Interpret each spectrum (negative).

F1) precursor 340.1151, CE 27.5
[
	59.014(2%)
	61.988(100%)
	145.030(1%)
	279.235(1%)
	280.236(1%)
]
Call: Formula candidates: C14H18N3O7- (85% of fragment height).

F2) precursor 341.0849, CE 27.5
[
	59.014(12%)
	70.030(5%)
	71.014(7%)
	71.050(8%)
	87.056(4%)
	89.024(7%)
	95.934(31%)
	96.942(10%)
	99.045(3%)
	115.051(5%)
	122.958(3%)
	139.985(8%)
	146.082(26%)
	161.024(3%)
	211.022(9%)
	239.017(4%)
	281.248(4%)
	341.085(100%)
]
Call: Fragments with one fitting formula: 146.082 C6H12NO3-, 115.051 C4H7N2O2-, 99.045 C5H7O2-, 89.024 C3H5O3-, 87.056 C3H7N2O-, 71.050 C4H7O-, 71.014 C3H3O2-, 70.030 C3H4NO-, 59.014 C2H3O2-. Formula candidates: C11H21N2O6S2- (92% of fragment height).

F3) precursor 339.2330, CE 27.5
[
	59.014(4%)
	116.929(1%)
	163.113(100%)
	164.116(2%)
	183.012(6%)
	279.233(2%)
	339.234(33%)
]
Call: Tentatively 2,2`-Methylenebis(6-tert-butyl-p-cresol), Cc1cc(Cc2cc(C)cc(C(C)(C)C)c2O)c(O)c(C(C)(C)C)c1 (C23H32O2, [M-H]-). Confidence 0.51.
Peak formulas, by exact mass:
  339.234 C23H31O2- precursor
  163.113 C11H15O-
Structure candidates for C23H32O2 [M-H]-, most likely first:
  2,2`-Methylenebis(6-tert-butyl-p-cresol), Cc1cc(Cc2cc(C)cc(C(C)(C)C)c2O)c(O)c(C(C)(C)C)c1 0.51
  Cc1ccc(C(C)(C)C)c(Cc2c(C(C)(C)C)ccc(C)c2O)c1O 0.05
  Cc1cc(O)c(Cc2c(O)cc(C)cc2C(C)(C)C)c(C(C)(C)C)c1 0.04
  Cc1cc(O)c(C(C)(C)C)cc1Cc1cc(C(C)(C)C)c(O)cc1C 0.04
  Cc1cc(O)c(Cc2cc(C(C)(C)C)c(C)cc2O)cc1C(C)(C)C 0.04
  something else 0.32

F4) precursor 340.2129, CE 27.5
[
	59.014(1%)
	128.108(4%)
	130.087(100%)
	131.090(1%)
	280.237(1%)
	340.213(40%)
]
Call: Ion C18H30NO5-, likely [M-H]- of C18H31NO5; structure open. Confidence 0.77.
Peak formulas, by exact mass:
  340.213 C18H30NO5- precursor
  130.087 C6H12NO2-

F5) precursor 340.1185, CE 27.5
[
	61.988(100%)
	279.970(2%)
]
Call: Best ion formula, uncertain: C19H18NO5-. Confidence 0.77.

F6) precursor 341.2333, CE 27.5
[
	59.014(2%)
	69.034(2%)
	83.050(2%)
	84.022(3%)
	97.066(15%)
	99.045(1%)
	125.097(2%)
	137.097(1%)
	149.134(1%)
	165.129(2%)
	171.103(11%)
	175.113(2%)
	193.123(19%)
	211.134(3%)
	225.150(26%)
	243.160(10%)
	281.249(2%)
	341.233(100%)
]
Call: Tentatively the lipid FA 18:2;O3 methyl ester (C19H34O5, [M-H]-). Confidence 0.57.
Peak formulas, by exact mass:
  341.233 C19H33O5- precursor
  243.160 C13H23O4- (C6H10O lost)
  225.150 C13H21O3-
  211.134 C12H19O3-
  193.123 C12H17O2-
  175.113 C12H15O-
  171.103 C9H15O3-
  165.129 C11H17O-
  149.134 C11H17-
  137.097 C9H13O-
  125.097 C8H13O-
  99.045 C5H7O2-
  97.066 C6H9O-
  83.050 C5H7O-
  69.034 C4H5O-
  59.014 C2H3O2-

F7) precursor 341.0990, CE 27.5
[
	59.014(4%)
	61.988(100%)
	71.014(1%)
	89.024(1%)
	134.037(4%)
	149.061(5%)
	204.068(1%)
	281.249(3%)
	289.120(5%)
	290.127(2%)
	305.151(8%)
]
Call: Best ion formula, uncertain: C14H17N2O8-. Confidence 0.66.
Peak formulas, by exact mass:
  149.061 C9H9O2-

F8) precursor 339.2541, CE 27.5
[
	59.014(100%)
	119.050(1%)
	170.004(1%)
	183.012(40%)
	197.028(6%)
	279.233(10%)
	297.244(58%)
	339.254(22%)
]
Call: Tentatively 8-acetyloxyoctadec-9-enoic acid, CCCCCCCCC=CC(CCCCCCC(=O)O)OC(C)=O or a related isomer (C20H36O4, [M-H]-). Confidence 0.52.
Peak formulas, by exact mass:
  339.254 C20H35O4- precursor
  297.244 C18H33O3- (C2H2O lost)
  279.233 C18H31O2- (C2H4O2 lost)
  59.014 C2H3O2-
Structure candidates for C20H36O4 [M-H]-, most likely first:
  8-acetyloxyoctadec-9-enoic acid, CCCCCCCCC=CC(CCCCCCC(=O)O)OC(C)=O 0.18
  12-acetyloxyoctadec-9-enoic acid, CCCCCCC(CC=CCCCCCCCC(=O)O)OC(C)=O 0.14
  10-acetyloxyoctadec-8-enoic acid, CCCCCCCCC(C=CCCCCCCC(=O)O)OC(C)=O 0.09
  9-acetyloxyoctadec-12-enoic acid, CCCCCC=CCCC(CCCCCCCC(=O)O)OC(C)=O 0.06
  2-acetyloxyoctadec-9-enoic acid, CCCCCCCCC=CCCCCCCC(OC(C)=O)C(=O)O 0.06
  something else 0.47

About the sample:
Source given for the study: Zea mays
Instrument: Q Exactive
Title: Reference metabolome of Zea mays, several tissues, redundant spectra removed
